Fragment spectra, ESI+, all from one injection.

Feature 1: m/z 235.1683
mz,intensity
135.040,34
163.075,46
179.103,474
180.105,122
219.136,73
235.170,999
Ion formula probably C15H23O2+. This scan alone may not settle the call. RT 3.3 min.

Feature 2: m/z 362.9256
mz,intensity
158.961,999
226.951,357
Reads as inorganic or metal-containing ion. This scan alone may not settle the call. (p = 0.77). RT 7.8 min.

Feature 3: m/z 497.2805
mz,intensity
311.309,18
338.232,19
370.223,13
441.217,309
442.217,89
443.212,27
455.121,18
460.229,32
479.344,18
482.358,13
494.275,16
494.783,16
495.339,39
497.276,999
Tentatively bis(2,4-ditert-butylphenyl) hydrogen phosphate, CC(C)(C)c1ccc(OP(=O)(O)Oc2ccc(C(C)(C)C)cc2C(C)(C)C)c(C(C)(C)C)c1 (C28H43O4P, [M+Na]+). Likely class: Organic phosphoric acids and derivatives. This ion alone may not settle the call. (p = 0.54). RT 4.4 min.
Peaks:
  441.217 = C24H35NaO4P+ (loss of C4H8)
  497.276 = C28H43NaO4P+ (precursor)

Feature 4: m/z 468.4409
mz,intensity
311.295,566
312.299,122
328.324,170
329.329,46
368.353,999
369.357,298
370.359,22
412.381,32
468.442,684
[M+H]+ of C29H57NO3; a weak lead is CCCCCCCCCCCCCCCCCC(=O)OCCN1C(C)(C)CC(O)CC1(C)C or something close to it. (p = 0.63). RT 3.6 min.
Chance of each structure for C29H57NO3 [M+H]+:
  0.63 CCCCCCCCCCCCCCCCCC(=O)OCCN1C(C)(C)CC(O)CC1(C)C
  0.37 other
Peaks:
  311.295 = C20H39O2+
  328.324 = C20H42NO2+
  368.353 = C23H46NO2+
  468.442 = C29H58NO3+ (precursor)

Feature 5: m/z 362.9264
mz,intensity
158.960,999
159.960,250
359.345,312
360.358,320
Reads as inorganic or metal-containing ion. This scan alone may not settle the call. (p = 0.77). RT 6.0 min.

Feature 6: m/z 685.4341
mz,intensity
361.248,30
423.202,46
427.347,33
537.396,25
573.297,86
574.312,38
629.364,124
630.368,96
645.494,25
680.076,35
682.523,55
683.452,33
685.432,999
Ion formula probably C42H63NaO4P+. This ion alone may not settle the call. RT 7.1 min.

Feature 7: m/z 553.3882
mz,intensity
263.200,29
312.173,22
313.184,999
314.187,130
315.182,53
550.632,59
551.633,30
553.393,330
Ion formula probably C30H58NaO5S+. This scan alone may not settle the call. (p = 0.67). RT 5.7 min.
Chance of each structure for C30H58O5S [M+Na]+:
  0.24 Didodecyl 3,3'-sulphinylbispropionate, CCCCCCCCCCCCOC(=O)CC[S+]([O-])CCC(=O)OCCCCCCCCCCCC
  0.76 other

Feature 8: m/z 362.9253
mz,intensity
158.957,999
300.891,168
Reads as inorganic or metal-containing ion. This scan alone may not settle the call. (p = 0.73). RT 5.7 min.

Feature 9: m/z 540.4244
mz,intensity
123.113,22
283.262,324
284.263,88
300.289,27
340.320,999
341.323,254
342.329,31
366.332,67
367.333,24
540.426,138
C31H58NO6+; most likely C31H57NO6 as [M+H]+. No structure assigned. (p = 0.81). RT 3.4 min.
Chance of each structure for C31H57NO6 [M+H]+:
  0.23 CCCCCCCCCCCCCCCC(=O)OCCN1C(C)(C)CC(OC(=O)CCC(=O)O)CC1(C)C (in silico)
  0.77 other
Peaks:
  283.262 = C18H35O2+
  340.320 = C21H42NO2+
  540.426 = C31H58NO6+ (precursor)

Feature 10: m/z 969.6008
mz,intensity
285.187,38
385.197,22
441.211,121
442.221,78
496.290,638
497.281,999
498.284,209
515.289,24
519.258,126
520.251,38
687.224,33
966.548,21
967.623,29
Ion formula probably C56H88N2NaO6P2+. This ion alone may not settle the call. (p = 0.63). RT 4.4 min.

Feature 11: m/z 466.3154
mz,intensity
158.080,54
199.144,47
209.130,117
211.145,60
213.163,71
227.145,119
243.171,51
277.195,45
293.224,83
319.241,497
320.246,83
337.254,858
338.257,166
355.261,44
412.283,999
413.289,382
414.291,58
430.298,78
Tentatively glycocholic acid, CC(CCC(=O)NCC(=O)O)C1CCC2C3C(O)CC4CC(O)CCC4(C)C3CC(O)C12C (C26H43NO6, [M+H]+). (p = 0.55). RT 2.5 min.
Chance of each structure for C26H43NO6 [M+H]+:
  0.55 glycocholic acid, CC(CCC(=O)NCC(=O)O)C1CCC2C3C(O)CC4CC(O)CCC4(C)C3CC(O)C12C
  0.13 CC(CCC(=O)NCC(=O)O)C1CCC2C3(O)CCC4CC(O)CCC4(C)C3CC(O)C12C
  0.03 CC(CCC(=O)NCC(=O)O)C1CCC2C3CC(O)C4CC(O)CCC4(C)C3CC(O)C12C
  0.29 other
Peaks:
  158.080 = C7H12NO3+
  209.130 = C16H17+
  213.163 = C16H21+
  227.145 = C16H19O+
  319.241 = C24H31+
  337.254 = C24H33O+
  355.261 = C24H35O2+
  412.283 = C26H38NO3+ (loss of 3 H2O)
  430.298 = C26H40NO4+ (loss of 2 H2O)

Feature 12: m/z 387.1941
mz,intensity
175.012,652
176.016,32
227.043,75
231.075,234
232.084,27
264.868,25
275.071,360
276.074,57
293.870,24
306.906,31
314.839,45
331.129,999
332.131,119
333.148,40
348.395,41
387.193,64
Ion formula probably C19H32O6P+. (p = 0.66). RT 3.0 min.
Chance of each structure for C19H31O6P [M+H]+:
  0.18 CC(C)(C)c1ccc(OP2(=O)OCC(CO)(CO)CO2)c(C(C)(C)C)c1 (in silico)
  0.82 other
Peaks:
  275.071 = C11H16O6P+
  331.129 = C15H24O6P+ (loss of C4H8)
  333.148 = C15H26O6P+ (loss of C4H6)
  387.193 = C19H32O6P+ (precursor)

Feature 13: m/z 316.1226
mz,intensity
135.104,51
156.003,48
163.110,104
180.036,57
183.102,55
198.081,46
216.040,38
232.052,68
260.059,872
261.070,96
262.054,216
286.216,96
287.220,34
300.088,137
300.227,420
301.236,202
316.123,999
[M+H]+ of C17H18ClN3O, probably Bumetrizole, Cc1cc(-n2nc3ccc(Cl)cc3n2)c(O)c(C(C)(C)C)c1. This scan alone may not settle the call. (p = 0.79). RT 4.8 min.
Chance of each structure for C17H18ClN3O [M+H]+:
  0.79 Bumetrizole, Cc1cc(-n2nc3ccc(Cl)cc3n2)c(O)c(C(C)(C)C)c1
  0.21 other
Peaks:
  232.052 = C13H11ClNO+ (loss of C4H8N2)
  260.059 = C13H11ClN3O+ from *c1cc(C)cc(-n2nc3ccc(Cl)cc3n2)c1O
  300.088 = C16H15ClN3O+ (loss of CH4)
  316.123 = C17H19ClN3O+ (precursor)

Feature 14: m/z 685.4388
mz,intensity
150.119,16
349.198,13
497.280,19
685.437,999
[M+Na]+ of C42H63O4P, probably Tris(2,4-di-tert-butylphenyl)phosphate, CC(C)(C)c1ccc(OP(=O)(Oc2ccc(C(C)(C)C)cc2C(C)(C)C)Oc2ccc(C(C)(C)C)cc2C(C)(C)C)c(C(C)(C)C)c1. This ion alone may not settle the call. (p = 0.79). RT 7.4 min.
Peaks:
  349.198 = C27H25+
  685.437 = C42H63NaO4P+ (precursor)

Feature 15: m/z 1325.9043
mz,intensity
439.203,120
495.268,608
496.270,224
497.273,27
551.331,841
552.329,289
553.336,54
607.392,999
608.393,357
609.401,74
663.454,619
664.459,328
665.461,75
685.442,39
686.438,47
Ion formula C84H127O8P2+; adduct and structure open. This ion alone may not settle the call. Much of the strong signal is not assigned to this ion. RT 7.2 min.

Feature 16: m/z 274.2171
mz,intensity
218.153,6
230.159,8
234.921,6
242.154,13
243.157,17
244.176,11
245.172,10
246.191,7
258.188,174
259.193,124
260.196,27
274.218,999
C18H28NO+; most likely C18H27NO as [M+H]+. No structure assigned. This scan alone may not settle the call. (p = 0.82). RT 4.1 min.
Chance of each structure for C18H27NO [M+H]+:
  0.25 5,7-ditert-butyl-2-propan-2-yl-1,3-benzoxazole, CC(C)c1nc2cc(C(C)(C)C)cc(C(C)(C)C)c2o1
  0.12 CC(C)(C)c1cc(C2=NCCC2)cc(C(C)(C)C)c1O (in silico)
  0.03 4,7-ditert-butyl-5-propan-2-ylfuro[2,3-c]pyridine, CC(C)c1nc(C(C)(C)C)c2occc2c1C(C)(C)C
  0.60 other
Peaks:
  258.188 = C17H24NO+ (loss of CH4)
  274.218 = C18H28NO+ (precursor)

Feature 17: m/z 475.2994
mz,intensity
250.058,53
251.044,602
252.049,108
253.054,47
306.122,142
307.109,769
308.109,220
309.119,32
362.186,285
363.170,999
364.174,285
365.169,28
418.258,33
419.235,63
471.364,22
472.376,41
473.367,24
Tentatively bis(2,4-ditert-butylphenyl) hydrogen phosphate, CC(C)(C)c1ccc(OP(=O)(O)Oc2ccc(C(C)(C)C)cc2C(C)(C)C)c(C(C)(C)C)c1 (C28H43O4P, [M+H]+). (p = 0.70). RT 4.4 min.
Chance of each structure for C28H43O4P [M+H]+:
  0.70 bis(2,4-ditert-butylphenyl) hydrogen phosphate, CC(C)(C)c1ccc(OP(=O)(O)Oc2ccc(C(C)(C)C)cc2C(C)(C)C)c(C(C)(C)C)c1
  0.30 other
Peaks:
  251.044 = C12H12O4P+
  307.109 = C16H20O4P+
  363.170 = C20H28O4P+
  419.235 = C24H36O4P+ (loss of C4H8)

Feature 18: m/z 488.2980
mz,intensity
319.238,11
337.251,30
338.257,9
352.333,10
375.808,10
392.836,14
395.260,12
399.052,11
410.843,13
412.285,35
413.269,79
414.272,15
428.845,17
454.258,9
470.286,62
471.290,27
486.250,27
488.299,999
[M+Na]+ of C26H43NO6; a weak lead is glycocholic acid, CC(CCC(=O)NCC(=O)O)C1CCC2C3C(O)CC4CC(O)CCC4(C)C3CC(O)C12C or something close to it. (p = 0.58). RT 2.5 min.
Peaks:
  470.286 = C26H41NNaO5+ (loss of H2O)
  488.299 = C26H43NNaO6+ (precursor)

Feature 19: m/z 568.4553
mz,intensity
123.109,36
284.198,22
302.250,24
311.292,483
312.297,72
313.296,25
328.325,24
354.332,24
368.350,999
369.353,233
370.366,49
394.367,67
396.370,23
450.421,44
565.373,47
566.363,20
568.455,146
C33H62NO6+; most likely C33H61NO6 as [M+H]+. No structure assigned. (p = 0.82). RT 3.7 min.
Chance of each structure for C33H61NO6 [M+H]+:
  0.21 CCCCCCCCCCCCCCCCCC(=O)OCCN1C(C)(C)CC(OC(=O)CCC(=O)O)CC1(C)C (in silico)
  0.79 other
Peaks:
  311.292 = C20H39O2+
  368.350 = C23H46NO2+
  370.366 = C23H48NO2+
  394.367 = C25H48NO2+
  568.455 = C33H62NO6+ (precursor)

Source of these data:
Source given for the study: Multiple
Acquired on: micrOTOF-Q II
Preparation in this study: Ethyl acetate extracts of isolate cultures; LC-MS on micrOTOF-Q II.
Run details: strain: isolate 209; extract: ethyl acetate
Keywords: Soil, Roots, Root Exudate, Phosphate
